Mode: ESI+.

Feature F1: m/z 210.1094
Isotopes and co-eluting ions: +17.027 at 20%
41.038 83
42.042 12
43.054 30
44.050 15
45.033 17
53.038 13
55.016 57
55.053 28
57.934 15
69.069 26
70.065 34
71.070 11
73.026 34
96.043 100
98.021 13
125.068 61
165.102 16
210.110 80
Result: The ion is C11H16NO3+. A better scan would help confirm this. Confidence 0.94. tR 6.3 min. CE 20.
Peaks: 41.038: C3H5+ | 43.054: C3H7+ | 44.050: C2H6N+ | 45.033: C2H5O+ | 53.038: C4H5+ | 55.016: C3H3O+ | 55.053: C4H7+ | 69.069: C5H9+ | 70.065: C4H8N+ | 96.043: C5H6NO+ | 98.021: C4H4NO2+ | 210.110: C11H16NO3+ (precursor)

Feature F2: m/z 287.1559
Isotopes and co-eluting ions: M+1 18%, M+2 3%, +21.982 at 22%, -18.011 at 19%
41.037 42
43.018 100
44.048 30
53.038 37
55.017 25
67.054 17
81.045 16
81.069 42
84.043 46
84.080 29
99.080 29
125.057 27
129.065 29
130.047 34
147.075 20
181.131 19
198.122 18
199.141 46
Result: Ranked ion formulas (unconfirmed): C13H23N2O5+ 0.35. Neutral losses: C8H13NO5 to 84.080. Small ions: 84.080 C5H10N+, 55.017 C3H3O+, 44.048 C2H6N+, 43.018 C2H3O+, 41.037 C3H5+. tR 6.3 min. CE 20.

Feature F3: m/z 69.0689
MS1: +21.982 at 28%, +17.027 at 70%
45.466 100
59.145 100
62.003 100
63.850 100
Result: The ion is C5H9+. May be an in-source fragment. Much of the strong signal is not assigned to this ion. tR 6.3 min. CE 20.

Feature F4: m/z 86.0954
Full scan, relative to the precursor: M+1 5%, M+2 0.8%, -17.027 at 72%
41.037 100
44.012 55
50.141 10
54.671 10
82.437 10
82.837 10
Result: The ion is C5H12N+. A better scan would help confirm this. Confidence 0.98. tR 6.3 min. CE 20.
Peaks: 41.037: C3H5+

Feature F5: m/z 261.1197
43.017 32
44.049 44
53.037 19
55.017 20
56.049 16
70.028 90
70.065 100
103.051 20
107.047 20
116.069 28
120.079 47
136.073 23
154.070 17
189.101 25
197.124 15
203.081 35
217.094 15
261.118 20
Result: [M+H]+ of C14H16N2O3; a weak lead is cyclo(tyrosyl-prolyl), O=C1NC(Cc2ccc(O)cc2)C(=O)N2CCCC12 or something close to it. A better scan would help confirm this. Confidence 0.55. tR 6.3 min. CE 20.
Ranked candidates for C14H16N2O3 [M+H]+: cyclo(tyrosyl-prolyl), O=C1NC(Cc2ccc(O)cc2)C(=O)N2CCCC12 55% | other 45%
Peaks: 43.017: C2H3O+ | 44.049: C2H6N+ | 53.037: C4H5+ | 55.017: C3H3O+ | 56.049: C3H6N+ | 70.028: C3H4NO+ | 70.065: C4H8N+ | 103.051: C3H7N2O2+ | 107.047: C7H7O+ | 116.069: C5H10NO2+ | 120.079: C8H10N+ | 189.101: C11H13N2O+ | 203.081: C11H11N2O2+ | 217.094: C12H13N2O2+

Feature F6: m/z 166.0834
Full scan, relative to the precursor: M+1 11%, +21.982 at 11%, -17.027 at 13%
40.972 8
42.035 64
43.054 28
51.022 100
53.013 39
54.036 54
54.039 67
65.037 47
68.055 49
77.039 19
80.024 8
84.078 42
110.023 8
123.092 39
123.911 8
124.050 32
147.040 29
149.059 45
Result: Tentative composition C9H12NO2+. A better scan would help confirm this. Confidence 0.77. tR 6.3 min. CE 20.
Peaks: 42.035: C2H4N+ | 43.054: C3H7+ | 51.022: C4H3+ | 65.037: C5H5+ | 77.039: C6H5+ | 110.023: C5H4NO2+ | 149.059: C9H9O2+

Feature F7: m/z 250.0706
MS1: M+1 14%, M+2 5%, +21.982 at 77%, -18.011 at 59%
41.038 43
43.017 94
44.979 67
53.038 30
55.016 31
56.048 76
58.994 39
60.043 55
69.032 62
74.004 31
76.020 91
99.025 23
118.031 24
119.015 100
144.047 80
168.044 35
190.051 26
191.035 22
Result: Ranked ion formulas (unconfirmed): C9H16NO5S+ 0.31. Neutral losses: C2H4O2 to 190.051, C5H8O4 to 118.031. Small ions: 60.043 C2H6NO+, 56.048 C3H6N+, 55.016 C3H3O+, 43.017 C2H3O+, 41.038 C3H5+. tR 6.3 min. CE 20.

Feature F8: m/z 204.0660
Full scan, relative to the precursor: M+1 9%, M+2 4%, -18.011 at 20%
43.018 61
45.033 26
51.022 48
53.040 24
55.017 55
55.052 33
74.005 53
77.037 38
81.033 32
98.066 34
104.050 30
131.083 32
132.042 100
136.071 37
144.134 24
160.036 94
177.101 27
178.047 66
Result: Small ions: 55.052 C4H7+, 55.017 C3H3O+, 45.033 C2H5O+, 43.018 C2H3O+. tR 6.3 min. CE 20.

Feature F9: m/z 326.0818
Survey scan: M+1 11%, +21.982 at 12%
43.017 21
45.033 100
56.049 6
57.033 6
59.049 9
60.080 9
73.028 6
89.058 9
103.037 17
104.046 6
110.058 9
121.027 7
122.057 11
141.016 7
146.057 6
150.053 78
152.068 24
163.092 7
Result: Tentative composition C14H16NO8+. A better scan would help confirm this. Confidence 0.84. tR 6.4 min. CE 20.
Peaks: 43.017: C2H3O+ | 45.033: C2H5O+ | 56.049: C3H6N+ | 57.033: C3H5O+ | 59.049: C3H7O+ | 60.080: C3H10N+ | 73.028: C3H5O2+ | 89.058: C4H9O2+ | 103.037: C4H7O3+ | 110.058: C6H8NO+ | 121.027: C7H5O2+ | 141.016: C6H5O4+ | 150.053: C8H8NO2+ | 152.068: C8H10NO2+

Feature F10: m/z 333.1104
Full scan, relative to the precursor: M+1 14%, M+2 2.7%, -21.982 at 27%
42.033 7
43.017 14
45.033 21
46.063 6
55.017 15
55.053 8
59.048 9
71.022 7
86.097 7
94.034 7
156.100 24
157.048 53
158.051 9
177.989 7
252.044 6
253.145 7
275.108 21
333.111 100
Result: Ranked ion formulas (unconfirmed): C13H21N2O6S+ 0.08. Neutral losses: HPO3 to 253.145. Small ions: 86.097 C5H12N+, 71.022 C2H3N2O+, 59.048 C3H7O+, 55.053 C4H7+, 55.017 C3H3O+, 46.063 C2H8N+, 45.033 C2H5O+, 43.017 C2H3O+, 42.033 C2H4N+. tR 6.4 min. CE 20.

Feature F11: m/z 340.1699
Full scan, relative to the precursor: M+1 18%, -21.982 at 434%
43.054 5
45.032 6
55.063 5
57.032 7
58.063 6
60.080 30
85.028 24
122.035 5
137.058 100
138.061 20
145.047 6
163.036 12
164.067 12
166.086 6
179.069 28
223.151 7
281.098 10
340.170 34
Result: Tentative composition C17H26NO6+. A better scan would help confirm this. Confidence 0.76. tR 6.4 min. CE 20.
Peaks: 43.054: C3H7+ | 45.032: C2H5O+ | 57.032: C3H5O+ | 58.063: C3H8N+ | 60.080: C3H10N+ | 85.028: C4H5O2+ | 137.058: C8H9O2+ | 163.036: C9H7O3+ | 166.086: C9H12NO2+ | 179.069: C10H11O3+ | 281.098: C14H17O6+ | 340.170: C17H26NO6+ (precursor)

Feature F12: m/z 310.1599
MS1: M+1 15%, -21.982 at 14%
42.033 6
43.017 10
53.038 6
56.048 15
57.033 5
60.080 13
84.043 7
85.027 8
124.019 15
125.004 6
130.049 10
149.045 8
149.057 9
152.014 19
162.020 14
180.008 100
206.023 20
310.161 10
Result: Small ions: 60.080 C3H10N+, 57.033 C3H5O+, 56.048 C3H6N+, 43.017 C2H3O+, 42.033 C2H4N+. tR 6.4 min. CE 20.

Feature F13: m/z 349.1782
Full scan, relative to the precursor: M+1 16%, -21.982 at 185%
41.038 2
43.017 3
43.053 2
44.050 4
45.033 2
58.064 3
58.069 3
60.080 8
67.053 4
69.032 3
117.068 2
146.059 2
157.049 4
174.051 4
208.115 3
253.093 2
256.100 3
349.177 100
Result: The ion is C14H30NaO8+. This ion alone may not settle the call. tR 6.4 min. CE 20.

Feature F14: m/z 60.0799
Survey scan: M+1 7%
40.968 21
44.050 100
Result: The ion is C3H10N+. A better scan would help confirm this. Confidence 0.98. tR 6.4 min. CE 20.
Ranked candidates for C3H9N [M+H]+: Trimethylamine, CN(C)C 14% | Isopropylamine, CC(C)N 13% | Ethylmethylamine, CCNC 7% | Propylamine, CCCN 4% | other 62%
Peaks: 44.050: C2H6N+

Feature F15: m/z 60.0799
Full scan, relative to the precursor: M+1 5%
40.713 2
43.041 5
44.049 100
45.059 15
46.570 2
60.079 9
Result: Tentative composition C3H10N+. Confidence 0.60. tR 6.4 min. CE 20.
Ranked candidates for C3H9N [M+H]+: Trimethylamine, CN(C)C 43% | Isopropylamine, CC(C)N 6% | Ethylmethylamine, CCNC 3% | other 48%
Peaks: 44.049: C2H6N+ | 60.079: C3H10N+ (precursor)

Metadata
Organism: Homo sapiens
MS platform: Bruker TIMS tof MS
Preparation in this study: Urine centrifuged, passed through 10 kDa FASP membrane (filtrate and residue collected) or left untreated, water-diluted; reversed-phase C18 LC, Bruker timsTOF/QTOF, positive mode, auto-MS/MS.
Material: urine
Extract: FASP filtrate
Sample metadata: factor: Metabolite peak Area; sample source: Urine; chromatography: Reversed phase; Bruker Intensity Solo 1.8 C18-2 (2.1 × 100 mm 1.8 μm 90 Å)
Project: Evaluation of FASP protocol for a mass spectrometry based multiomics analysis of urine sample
